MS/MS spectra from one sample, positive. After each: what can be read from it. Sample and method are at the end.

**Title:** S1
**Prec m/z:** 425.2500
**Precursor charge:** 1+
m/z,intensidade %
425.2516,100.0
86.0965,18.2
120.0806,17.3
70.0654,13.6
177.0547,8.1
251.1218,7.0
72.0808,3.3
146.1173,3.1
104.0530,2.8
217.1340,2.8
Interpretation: Low-mass fragments fit 146.1173 C7H16NO2+, 120.0806 C8H10N+, 86.0965 C5H12N+, 72.0808 C4H10N+, 70.0654 C4H8N+. Eluted at 232 s.

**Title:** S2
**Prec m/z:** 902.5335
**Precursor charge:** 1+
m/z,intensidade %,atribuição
129.1024,100.0,C6H13N2O+
84.0810,97.2,C5H10N+
70.0655,88.3,C4H8N+
86.0965,84.5,C5H12N+
120.0808,46.5,C8H10N+
84.0444,44.3,C4H6NO+
110.0713,38.2,C5H8N3+
72.0809,36.3,C4H10N+
136.0759,21.1,C8H10NO+
101.0711,10.7,C4H9N2O+
Interpretation: Likely formula C42H73N9O11 ([M+Na]+, ion C42H73N9NaO11+). Likely class: Polypeptides. Another ion of the same compound would help confirm this. Eluted at 236 s.

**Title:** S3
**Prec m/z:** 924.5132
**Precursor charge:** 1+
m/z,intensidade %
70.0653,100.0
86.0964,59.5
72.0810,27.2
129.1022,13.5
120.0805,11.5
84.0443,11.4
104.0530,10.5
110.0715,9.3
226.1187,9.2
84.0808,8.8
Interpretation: Low-mass fragments fit 129.1022 C6H13N2O+, 120.0805 C8H10N+, 110.0715 C5H8N3+, 86.0964 C5H12N+, 84.0808 C5H10N+, 84.0443 C4H6NO+, 72.0810 C4H10N+, 70.0653 C4H8N+. Eluted at 235 s.

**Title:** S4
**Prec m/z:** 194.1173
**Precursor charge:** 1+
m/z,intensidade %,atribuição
194.1175,100.0,C11H16NO2+ (precursor)
135.0440,68.2,C8H7O2+ (C3H9N lost)
58.0656,18.5,C3H8N+ (C8H8O2 lost)
107.0492,3.2,C7H7O+ (C4H9NO lost)
Interpretation: Tentatively (4-carboxyphenyl)methyl-trimethylazanium, C[N+](C)(C)Cc1ccc(C(=O)O)cc1 (C11H16NO2, [M]+). Eluted at 235 s.
Chance of each structure for C11H16NO2 [M]+: (4-carboxyphenyl)methyl-trimethylazanium, C[N+](C)(C)Cc1ccc(C(=O)O)cc1 (0.58); (3-carboxyphenyl)methyl-trimethylazanium, C[N+](C)(C)Cc1cccc(C(=O)O)c1 (0.06); none of these (0.36)

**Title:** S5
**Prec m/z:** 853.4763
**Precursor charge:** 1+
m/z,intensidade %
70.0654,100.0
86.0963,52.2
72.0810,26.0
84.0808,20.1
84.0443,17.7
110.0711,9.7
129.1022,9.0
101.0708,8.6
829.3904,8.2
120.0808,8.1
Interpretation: Low-mass fragments fit 129.1022 C6H13N2O+, 120.0808 C8H10N+, 110.0711 C5H8N3+, 101.0708 C4H9N2O+, 86.0963 C5H12N+, 84.0808 C5H10N+, 84.0443 C4H6NO+, 72.0810 C4H10N+, 70.0654 C4H8N+. Eluted at 237 s.

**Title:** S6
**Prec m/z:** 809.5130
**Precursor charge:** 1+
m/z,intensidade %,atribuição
70.0654,100.0,C4H8N+
86.0965,73.0,C5H12N+
183.1491,52.2,C10H19N2O+
229.1548,48.4,C11H21N2O3+
298.1758,39.4,C14H24N3O4+
211.1443,37.8,C11H19N2O2+
72.0811,19.0,C4H10N+
316.1856,15.8,
143.1180,15.7,C7H15N2O+
526.3231,15.2,C25H44N5O7+
Interpretation: Tentatively CCC(C)C(NC(=O)C(N)CO)C(=O)NC(C(=O)N1CCCC1C(=O)NCC(=O)NC(CC(C)C)C(=O)N1CCCC1C(=O)NC(CC(C)C)C(=O)O)C(C)CC or a related isomer (C39H68N8O10, [M+H]+). Eluted at 236 s.

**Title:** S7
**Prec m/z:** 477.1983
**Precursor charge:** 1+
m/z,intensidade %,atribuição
477.2000,100.0,C25H30N2NaO6+ (precursor)
86.0965,50.0,C5H12N+
70.0654,48.1,C4H8N+
72.0811,22.5,C4H10N+
110.0713,17.4,
130.0651,16.7,C9H8N+
129.1022,16.0,C6H13N2O+
120.0806,9.1,C8H10N+
84.0808,8.8,C5H10N+
126.1640,4.8,
Interpretation: Likely formula C25H30N2O6 ([M+Na]+, ion C25H30N2NaO6+). Likely class: Cinnamic acids and derivatives. Another ion of the same compound would help confirm this. Eluted at 233 s.

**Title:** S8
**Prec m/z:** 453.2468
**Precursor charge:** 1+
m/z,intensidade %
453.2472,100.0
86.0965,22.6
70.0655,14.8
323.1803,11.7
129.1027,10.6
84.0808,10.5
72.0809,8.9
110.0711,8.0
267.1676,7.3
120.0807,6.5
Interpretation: Low-mass fragments fit 129.1027 C6H13N2O+, 120.0807 C8H10N+, 110.0711 C5H8N3+, 86.0965 C5H12N+, 84.0808 C5H10N+, 72.0809 C4H10N+, 70.0655 C4H8N+. Eluted at 235 s.

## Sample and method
Source: Mus musculus
Acquired on: Q Exactive
Preparation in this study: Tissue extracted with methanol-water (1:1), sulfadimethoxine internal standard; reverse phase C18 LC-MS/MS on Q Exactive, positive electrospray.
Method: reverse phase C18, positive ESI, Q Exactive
Material: stomach
Extract: methanol-water (1:1)
Study: ABX 3D Mouse Plates 1-16
